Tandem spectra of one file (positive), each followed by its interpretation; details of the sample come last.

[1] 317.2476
mz 69.070 intens 6 <C5H9+>; mz 81.070 intens 11 <C6H9+>; mz 95.085 intens 12 <C7H11+>; mz 97.065 intens 68 <C6H9O+>; mz 107.085 intens 6 <C8H11+>; mz 109.065 intens 52 <C7H9O+>; mz 109.101 intens 9 <C8H13+>; mz 121.101 intens 8 <C9H13+>; mz 123.080 intens 7 <C8H11O+>; mz 123.117 intens 6 <C9H15+>; mz 133.101 intens 7 <C10H13+>; mz 135.117 intens 6 <C10H15+>; mz 177.127 intens 6 <C12H17O+>; mz 271.206 intens 8 <C19H27O+>; mz 281.227 intens 12 <C21H29+>; mz 299.200 intens 6; mz 299.237 intens 14 <C21H31O+>; mz 317.247 intens 100 <C21H33O2+ (precursor)>
Interpretation: Tentatively 20-hydroxypregn-4-en-3-one, CC(O)C1CCC2C3CCC4=CC(=O)CCC4(C)C3CCC12C (C21H32O2, [M+H]+). Likely class: Steroids and steroid derivatives. (p = 0.56). Eluted at 343 s.
Ranked candidates for C21H32O2 [M+H]+: 20-hydroxypregn-4-en-3-one, CC(O)C1CCC2C3CCC4=CC(=O)CCC4(C)C3CCC12C: 0.56; Calusterone, CC1CC2=CC(=O)CCC2(C)C2CCC3(C)C(CCC3(C)O)C12: 0.07; CC1CC2=CC(=O)CCC2(C)C2CCC3(C)C(O)CCC3C12C: 0.04; other: 0.33

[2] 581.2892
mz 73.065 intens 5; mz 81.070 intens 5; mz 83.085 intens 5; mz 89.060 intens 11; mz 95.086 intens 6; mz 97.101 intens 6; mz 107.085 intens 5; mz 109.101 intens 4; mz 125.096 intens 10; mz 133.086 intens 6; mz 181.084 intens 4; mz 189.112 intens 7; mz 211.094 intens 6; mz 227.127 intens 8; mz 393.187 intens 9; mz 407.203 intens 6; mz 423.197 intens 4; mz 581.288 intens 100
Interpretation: By mass alone: 133.086 C6H13O3+, 125.096 C8H13O+, 109.101 C8H13+, 107.085 C8H11+, 97.101 C7H13+, 95.086 C7H11+, 89.060 C4H9O2+, 83.085 C6H11+, 81.070 C6H9+, 73.065 C4H9O+. Possible markers: 133.086 (polyethylene glycol unit), 89.060 (polyethylene glycol unit). Eluted at 345 s.

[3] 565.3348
mz 81.070 intens 30 <C6H9+>; mz 89.060 intens 48 <C4H9O2+>; mz 93.070 intens 20 <C7H9+>; mz 95.086 intens 32 <C7H11+>; mz 97.101 intens 26 <C7H13+>; mz 107.086 intens 29 <C8H11+>; mz 109.101 intens 22 <C8H13+>; mz 121.101 intens 21 <C9H13+>; mz 125.096 intens 39 <C8H13O+>; mz 133.086 intens 27 <C6H13O3+>; mz 133.101 intens 23 <C10H13+>; mz 145.101 intens 23 <C11H13+>; mz 189.112 intens 32 <C9H17O4+>; mz 227.127 intens 21 <C12H19O4+>; mz 295.205 intens 25 <C21H27O+>; mz 313.216 intens 100; mz 341.211 intens 51; mz 359.221 intens 84
Interpretation: Ion C26H54KO10+, likely [M+K]+ of C26H54O10; structure open. Likely class: Organooxygen compounds. This ion alone may not settle the call. (p = 0.82). Eluted at 345 s.

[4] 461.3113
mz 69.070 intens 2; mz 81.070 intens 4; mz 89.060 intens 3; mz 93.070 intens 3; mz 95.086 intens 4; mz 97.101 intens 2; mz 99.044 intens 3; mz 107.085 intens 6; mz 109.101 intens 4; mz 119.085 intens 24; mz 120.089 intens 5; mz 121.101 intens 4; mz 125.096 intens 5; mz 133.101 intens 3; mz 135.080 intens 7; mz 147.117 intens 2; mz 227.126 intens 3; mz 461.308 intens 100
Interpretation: Tentative formulas, best first: C24H45O8+ 0.50; C25H41N4O4+ 0.09. If right, neutral C24H44O8, [M+H]+. Assuming C24H45O8+: fragment formulas: 147.117 C11H15+, 135.080 C9H11O+, 133.101 C10H13+, 125.096 C8H13O+, 121.101 C9H13+, 119.085 C9H11+, 109.101 C8H13+, 107.085 C8H11+, 99.044 C5H7O2+, 97.101 C7H13+, 95.086 C7H11+, 93.070 C7H9+, 89.060 C4H9O2+, 81.070 C6H9+, 69.070 C5H9+. Eluted at 345 s.

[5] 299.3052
mz 57.071 intens 4 <C4H9+>; mz 69.071 intens 4; mz 71.086 intens 4 <C5H11+>; mz 72.081 intens 3; mz 81.070 intens 5 <C6H9+>; mz 83.086 intens 4 <C6H11+>; mz 95.086 intens 7 <C7H11+>; mz 97.101 intens 4; mz 100.076 intens 4; mz 107.085 intens 3; mz 109.101 intens 5 <C8H13+>; mz 228.232 intens 5 <C14H30NO+>; mz 263.201 intens 7; mz 268.263 intens 100 <C17H34NO+>; mz 269.267 intens 10; mz 281.211 intens 12; mz 282.279 intens 26 <C18H36NO+>; mz 299.306 intens 56 <C18H39N2O+ (precursor)>
Interpretation: [M+H]+ of C18H38N2O; a weak lead is N-[3-(methylamino)propyl]tetradecanamide, CCCCCCCCCCCCCC(=O)NCCCNC or something close to it. (p = 0.61). Eluted at 349 s.
Ranked candidates for C18H38N2O [M+H]+: N-[3-(methylamino)propyl]tetradecanamide, CCCCCCCCCCCCCC(=O)NCCCNC: 0.61; other: 0.39

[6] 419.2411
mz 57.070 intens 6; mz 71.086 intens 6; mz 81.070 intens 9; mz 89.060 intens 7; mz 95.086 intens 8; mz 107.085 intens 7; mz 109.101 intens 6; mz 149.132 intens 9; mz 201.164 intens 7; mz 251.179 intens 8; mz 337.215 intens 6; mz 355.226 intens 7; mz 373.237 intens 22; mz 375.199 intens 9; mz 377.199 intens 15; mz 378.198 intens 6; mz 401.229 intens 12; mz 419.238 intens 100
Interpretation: Losses from the precursor: CH2O2 to 373.237. By mass alone: 149.132 C11H17+, 109.101 C8H13+, 107.085 C8H11+, 95.086 C7H11+, 89.060 C4H9O2+, 81.070 C6H9+, 71.086 C5H11+, 57.070 C4H9+. Possible markers: 89.060 (polyethylene glycol unit). Eluted at 349 s.

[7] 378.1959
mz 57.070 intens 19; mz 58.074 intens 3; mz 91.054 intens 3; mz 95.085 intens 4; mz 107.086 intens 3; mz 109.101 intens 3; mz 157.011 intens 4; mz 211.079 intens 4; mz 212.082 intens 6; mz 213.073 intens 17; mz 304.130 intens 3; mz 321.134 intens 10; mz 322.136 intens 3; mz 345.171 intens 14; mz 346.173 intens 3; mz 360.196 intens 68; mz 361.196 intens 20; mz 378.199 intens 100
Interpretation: By mass alone: 95.085 C7H11+, 57.070 C4H9+. Eluted at 351 s.

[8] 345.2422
mz 81.070 intens 4 <C6H9+>; mz 83.049 intens 5 <C5H7O+>; mz 91.054 intens 4 <C7H7+>; mz 95.086 intens 3; mz 97.065 intens 83 <C6H9O+>; mz 98.068 intens 3; mz 109.065 intens 73 <C7H9O+>; mz 110.068 intens 3; mz 121.101 intens 4 <C9H13+>; mz 123.080 intens 4 <C8H11O+>; mz 159.117 intens 3; mz 253.195 intens 7 <C19H25+>; mz 271.206 intens 17 <C19H27O+>; mz 281.226 intens 7 <C21H29+>; mz 299.237 intens 10 <C21H31O+>; mz 309.221 intens 4 <C22H29O+>; mz 327.231 intens 8 <C22H31O2+>; mz 345.242 intens 100 <C22H33O3+ (precursor)>
Interpretation: Tentatively 3-oxo-23,24-bisnor-4-cholenoate, CC(C(=O)O)C1CCC2C3CCC4=CC(=O)CCC4(C)C3CCC12C (C22H32O3, [M+H]+). Likely class: Steroids and steroid derivatives. (p = 0.57). Eluted at 352 s.
Ranked candidates for C22H32O3 [M+H]+: 3-oxo-23,24-bisnor-4-cholenoate, CC(C(=O)O)C1CCC2C3CCC4=CC(=O)CCC4(C)C3CCC12C: 0.57; CC(O)(C=O)C1CCC2C3CCC4=CC(=O)CCC4(C)C3CCC21C: 0.06; Testosterone propionate, CCC(=O)OC1CCC2C3CC=C4CC(=O)CCC4(C)C3CCC12C: 0.04; other: 0.33

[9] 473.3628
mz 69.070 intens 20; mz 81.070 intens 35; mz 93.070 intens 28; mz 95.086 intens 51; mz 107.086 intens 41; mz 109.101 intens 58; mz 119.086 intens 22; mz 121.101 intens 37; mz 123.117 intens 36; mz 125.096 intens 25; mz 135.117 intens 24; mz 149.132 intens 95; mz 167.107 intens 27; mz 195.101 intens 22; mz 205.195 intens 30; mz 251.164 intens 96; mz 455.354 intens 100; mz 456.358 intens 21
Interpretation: By mass alone: 167.107 C10H15O2+, 149.132 C11H17+, 135.117 C10H15+, 125.096 C8H13O+, 123.117 C9H15+, 121.101 C9H13+, 119.086 C9H11+, 109.101 C8H13+, 107.086 C8H11+, 95.086 C7H11+, 93.070 C7H9+, 81.070 C6H9+, 69.070 C5H9+. Eluted at 357 s.

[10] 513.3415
mz 55.055 intens 26 <C4H7+>; mz 67.054 intens 31 <C5H7+>; mz 69.070 intens 29 <C5H9+>; mz 71.086 intens 26 <C5H11+>; mz 81.070 intens 42 <C6H9+>; mz 83.085 intens 40 <C6H11+>; mz 89.060 intens 100 <C4H9O2+>; mz 93.070 intens 24 <C7H9+>; mz 95.085 intens 44 <C7H11+>; mz 97.101 intens 51 <C7H13+>; mz 99.044 intens 27 <C5H7O2+>; mz 107.085 intens 42 <C8H11+>; mz 109.101 intens 56 <C8H13+>; mz 121.101 intens 23 <C9H13+>; mz 125.096 intens 75 <C8H13O+>; mz 133.086 intens 59 <C6H13O3+>; mz 227.127 intens 36 <C12H19O4+>; mz 513.342 intens 43 <C26H50NaO8+ (precursor)>
Interpretation: Best ion formula, uncertain: C26H50NaO8+. This scan alone may not settle the call. (p = 0.60). Eluted at 360 s.

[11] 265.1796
mz 71.086 intens 12 <C5H11+>; mz 81.070 intens 8 <C6H9+>; mz 83.049 intens 10 <C5H7O+>; mz 83.085 intens 10 <C6H11+>; mz 95.085 intens 9 <C7H11+>; mz 99.080 intens 14 <C6H11O+>; mz 108.044 intens 17; mz 109.052 intens 58; mz 119.086 intens 8 <C9H11+>; mz 135.080 intens 9 <C9H11O+>; mz 147.080 intens 31 <C10H11O+>; mz 156.044 intens 31; mz 158.060 intens 23; mz 165.091 intens 41 <C10H13O2+>; mz 195.102 intens 18 <C11H15O3+>; mz 247.169 intens 13 <C16H23O2+>; mz 248.094 intens 9; mz 265.180 intens 100 <C16H25O3+ (precursor)>
Interpretation: Ion formula C16H25O3+; adduct and structure open. (p = 0.98). Eluted at 371 s.

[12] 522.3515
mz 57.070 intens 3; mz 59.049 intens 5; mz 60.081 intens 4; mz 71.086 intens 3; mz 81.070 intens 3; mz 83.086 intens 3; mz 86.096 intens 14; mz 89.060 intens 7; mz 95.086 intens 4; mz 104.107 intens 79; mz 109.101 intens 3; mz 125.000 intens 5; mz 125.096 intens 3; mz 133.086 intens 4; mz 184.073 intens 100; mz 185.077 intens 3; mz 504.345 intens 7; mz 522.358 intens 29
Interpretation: Tentative formulas, best first: C26H49N3NaO6+ 0.18. By mass alone: 104.107 C5H14NO+, 89.060 C4H9O2+, 86.096 C5H12N+, 59.049 C3H7O+. Possible markers: 104.107 (choline). Eluted at 397 s.

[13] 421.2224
mz 89.060 intens 1; mz 146.982 intens 11; mz 203.044 intens 2; mz 221.055 intens 4; mz 321.143 intens 9; mz 341.266 intens 100 <C18H38NaO4+>; mz 342.269 intens 13
Interpretation: [M+Na]+ of C18H38O7S; probably 2-[2-(2-dodecoxyethoxy)ethoxy]ethyl hydrogen sulfate, CCCCCCCCCCCCOCCOCCOCCOS(=O)(=O)O or a near isomer. (p = 0.73). Eluted at 402 s.
Ranked candidates for C18H38O7S [M+Na]+: 2-[2-(2-dodecoxyethoxy)ethoxy]ethyl hydrogen sulfate, CCCCCCCCCCCCOCCOCCOCCOS(=O)(=O)O: 0.73; other: 0.27

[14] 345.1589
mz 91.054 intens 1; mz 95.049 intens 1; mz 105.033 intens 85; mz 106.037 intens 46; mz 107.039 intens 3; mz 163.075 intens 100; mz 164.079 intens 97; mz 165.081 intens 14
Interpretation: Tentative formulas, best first: C14H25N4O4S+ 0.45. Eluted at 405 s.

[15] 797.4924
mz 57.070 intens 43 <C4H9+>; mz 59.049 intens 11 <C3H7O+>; mz 81.070 intens 10 <C6H9+>; mz 83.085 intens 26 <C6H11+>; mz 87.044 intens 10 <C4H7O2+>; mz 89.060 intens 24 <C4H9O2+>; mz 95.085 intens 11 <C7H11+>; mz 101.096 intens 36 <C6H13O+>; mz 107.086 intens 11 <C8H11+>; mz 125.096 intens 14 <C8H13O+>; mz 133.086 intens 12 <C6H13O3+>; mz 143.010 intens 10 <C2H8O5P+>; mz 199.073 intens 100 <C6H16O5P+>; mz 227.127 intens 20 <C12H19O4+>; mz 299.162 intens 88 <C12H28O6P+>; mz 399.179 intens 17; mz 399.251 intens 71 <C18H40O7P+>; mz 797.493 intens 20 <C36H79O14P2+ (precursor)>
Interpretation: Ion formula C36H79O14P2+; adduct and structure open. This scan alone may not settle the call. (p = 0.91). Eluted at 406 s.

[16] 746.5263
mz 57.070 intens 4; mz 71.086 intens 4; mz 73.065 intens 2; mz 85.101 intens 3; mz 87.044 intens 5 <C4H7O2+>; mz 89.060 intens 27 <C4H9O2+>; mz 95.086 intens 2; mz 103.039 intens 2; mz 117.091 intens 2; mz 125.096 intens 2; mz 130.086 intens 2; mz 133.086 intens 16 <C6H13O3+>; mz 177.112 intens 5 <C8H17O4+>; mz 227.128 intens 3; mz 227.200 intens 100 <C14H27O2+>; mz 228.204 intens 9; mz 649.450 intens 8; mz 650.452 intens 2
Interpretation: [M+NH4]+ of C36H72O14; a weak lead is CCCCCCCCCCCC(=O)OCCOCCOCCOCCOCCOCCOCCOCCOCCOCCOCCOCCO or something close to it. Likely class: Fatty Acyls. This scan alone may not settle the call. (p = 0.63). Eluted at 414 s.
Ranked candidates for C36H72O14 [M+NH4]+: CCCCCCCCCCCC(=O)OCCOCCOCCOCCOCCOCCOCCOCCOCCOCCOCCOCCO: 0.63; other: 0.37

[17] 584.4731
mz 57.070 intens 41 <C4H9+>; mz 59.049 intens 11 <C3H7O+>; mz 69.070 intens 5 <C5H9+>; mz 71.086 intens 53 <C5H11+>; mz 73.065 intens 6 <C4H9O+>; mz 85.101 intens 38 <C6H13+>; mz 87.044 intens 21 <C4H7O2+>; mz 89.060 intens 100 <C4H9O2+>; mz 99.117 intens 6 <C7H15+>; mz 103.039 intens 10 <C4H7O3+>; mz 103.075 intens 9 <C5H11O2+>; mz 117.091 intens 7 <C6H13O2+>; mz 130.086 intens 6; mz 133.086 intens 73 <C6H13O3+>; mz 177.112 intens 28 <C8H17O4+>; mz 227.200 intens 56 <C14H27O2+>; mz 371.227 intens 13 <C16H35O9+>; mz 567.447 intens 22 <C30H63O9+>
Interpretation: Ion formula C30H66NO9+; adduct and structure open. Likely class: Organooxygen compounds. This scan alone may not settle the call. (p = 0.96). Eluted at 449 s.

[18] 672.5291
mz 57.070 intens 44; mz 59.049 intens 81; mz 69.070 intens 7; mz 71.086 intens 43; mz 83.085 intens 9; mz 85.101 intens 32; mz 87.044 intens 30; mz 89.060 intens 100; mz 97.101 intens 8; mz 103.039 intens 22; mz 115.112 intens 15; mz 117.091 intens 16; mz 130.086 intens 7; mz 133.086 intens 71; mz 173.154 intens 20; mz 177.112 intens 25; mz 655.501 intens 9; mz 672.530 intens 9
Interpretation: By mass alone: 173.154 C10H21O2+, 133.086 C6H13O3+, 130.086 C6H12NO2+, 117.091 C6H13O2+, 115.112 C7H15O+, 103.039 C4H7O3+, 97.101 C7H13+, 89.060 C4H9O2+, 87.044 C4H7O2+, 85.101 C6H13+, 83.085 C6H11+, 71.086 C5H11+, 69.070 C5H9+, 59.049 C3H7O+, 57.070 C4H9+. Possible markers: 133.086 (polyethylene glycol unit), 89.060 (polyethylene glycol unit). Eluted at 449 s.

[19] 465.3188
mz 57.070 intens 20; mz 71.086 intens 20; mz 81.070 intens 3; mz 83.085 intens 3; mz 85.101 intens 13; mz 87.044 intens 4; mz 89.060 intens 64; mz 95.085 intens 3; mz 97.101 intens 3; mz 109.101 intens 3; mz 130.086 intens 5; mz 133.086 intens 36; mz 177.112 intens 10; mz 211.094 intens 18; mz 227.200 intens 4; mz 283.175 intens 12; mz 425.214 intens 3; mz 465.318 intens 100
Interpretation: Tentative formulas, best first: C25H46NaO6+ 0.09. By mass alone: 133.086 C6H13O3+, 130.086 C6H12NO2+, 95.085 C7H11+, 89.060 C4H9O2+, 87.044 C4H7O2+, 85.101 C6H13+, 71.086 C5H11+, 57.070 C4H9+. Possible markers: 133.086 (polyethylene glycol unit), 89.060 (polyethylene glycol unit). Eluted at 453 s.

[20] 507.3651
mz 57.070 intens 12 <C4H9+>; mz 69.070 intens 4 <C5H9+>; mz 71.086 intens 13 <C5H11+>; mz 73.065 intens 2 <C4H9O+>; mz 83.085 intens 3 <C6H11+>; mz 85.101 intens 8 <C6H13+>; mz 87.044 intens 3 <C4H7O2+>; mz 89.060 intens 31; mz 97.101 intens 3 <C7H13+>; mz 130.086 intens 3; mz 133.086 intens 16; mz 177.112 intens 6; mz 188.103 intens 3; mz 195.099 intens 6 <C9H16NaO3+>; mz 210.116 intens 3; mz 251.125 intens 3 <C12H20NaO4+>; mz 427.340 intens 9 <C23H48NaO5+>; mz 507.366 intens 100 <C28H52NaO6+ (precursor)>
Interpretation: Best ion formula, uncertain: C28H52NaO6+. Eluted at 546 s.

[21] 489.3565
mz 57.070 intens 2; mz 59.049 intens 2; mz 71.086 intens 2; mz 89.060 intens 4; mz 95.085 intens 1; mz 133.086 intens 2; mz 233.115 intens 100 <C12H18NaO3+>; mz 234.118 intens 7; mz 251.126 intens 1; mz 274.141 intens 6; mz 489.356 intens 64 <C28H50NaO5+ (precursor)>
Interpretation: Ion C28H50NaO5+, likely [M+Na]+ of C28H50O5; structure open. (p = 0.86). Eluted at 554 s.

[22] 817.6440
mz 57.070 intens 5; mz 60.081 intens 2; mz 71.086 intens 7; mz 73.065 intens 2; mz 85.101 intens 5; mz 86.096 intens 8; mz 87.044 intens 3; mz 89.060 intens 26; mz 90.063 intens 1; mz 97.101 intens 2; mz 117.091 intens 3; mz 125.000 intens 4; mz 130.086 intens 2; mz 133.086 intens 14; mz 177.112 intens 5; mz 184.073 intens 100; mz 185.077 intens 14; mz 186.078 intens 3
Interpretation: By mass alone: 133.086 C6H13O3+, 89.060 C4H9O2+, 86.096 C5H12N+, 71.086 C5H11+, 57.070 C4H9+. Possible markers: 89.060 (polyethylene glycol unit). Eluted at 555 s.

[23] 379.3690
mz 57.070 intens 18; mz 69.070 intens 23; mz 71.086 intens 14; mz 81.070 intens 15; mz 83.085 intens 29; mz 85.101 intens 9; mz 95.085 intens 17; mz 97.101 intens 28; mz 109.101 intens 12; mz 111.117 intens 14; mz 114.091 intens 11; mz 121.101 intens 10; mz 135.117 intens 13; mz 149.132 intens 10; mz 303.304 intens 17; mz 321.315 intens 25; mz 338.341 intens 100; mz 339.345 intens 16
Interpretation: Tentative formulas, best first: C24H47N2O+ 0.23. By mass alone: 149.132 C11H17+, 135.117 C10H15+, 121.101 C9H13+, 114.091 C6H12NO+, 111.117 C8H15+, 109.101 C8H13+, 97.101 C7H13+, 95.085 C7H11+, 85.101 C6H13+, 83.085 C6H11+, 81.070 C6H9+, 71.086 C5H11+, 69.070 C5H9+, 57.070 C4H9+. Eluted at 555 s.

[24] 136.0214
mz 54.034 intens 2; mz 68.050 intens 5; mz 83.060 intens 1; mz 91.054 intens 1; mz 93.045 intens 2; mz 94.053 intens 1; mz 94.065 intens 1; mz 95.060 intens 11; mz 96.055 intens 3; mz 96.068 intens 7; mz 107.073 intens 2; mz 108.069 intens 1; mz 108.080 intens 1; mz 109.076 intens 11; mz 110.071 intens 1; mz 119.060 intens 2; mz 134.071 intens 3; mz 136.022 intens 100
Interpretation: Best ion formula, uncertain: C7H6NS+. The call may need more than this one scan. Eluted at 588 s.

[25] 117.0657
mz 55.055 intens 9; mz 58.029 intens 10 <C2H4NO+>; mz 58.065 intens 43 <C3H8N+>; mz 59.061 intens 23 <C2H7N2+>; mz 59.073 intens 29; mz 60.045 intens 26 <C2H6NO+>; mz 70.065 intens 39; mz 71.060 intens 10 <C3H7N2+>; mz 72.044 intens 31 <C3H6NO+>; mz 72.081 intens 100; mz 74.096 intens 14; mz 75.055 intens 86 <C2H7N2O+>; mz 76.039 intens 12 <C2H6NO2+>; mz 85.040 intens 14 <C3H5N2O+>; mz 100.039 intens 34 <C4H6NO2+>; mz 100.076 intens 14; mz 100.112 intens 92; mz 117.065 intens 17 <C4H9N2O2+ (precursor)>
Interpretation: Ion C4H9N2O2+, likely [M+H]+ of C4H8N2O2; structure open. (p = 0.91). Eluted at 608 s.
Ranked candidates for C4H8N2O2 [M+H]+: CC(=O)NNC(C)=O: 0.11; N-Acetylglycinamide, CC(=O)NCC(N)=O: 0.04; other: 0.85

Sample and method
Source given for the study: built environment
Acquired on: Q Exactive
Preparation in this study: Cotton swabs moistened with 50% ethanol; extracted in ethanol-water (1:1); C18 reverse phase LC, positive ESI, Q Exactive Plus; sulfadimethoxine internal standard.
Material: wood surface swab
Extract: 50% ethanol
Surface location: Male Statue
Method: C18 positive ESI Q Exactive Plus
Setting: teaching building
Study: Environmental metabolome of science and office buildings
Tags: built environment
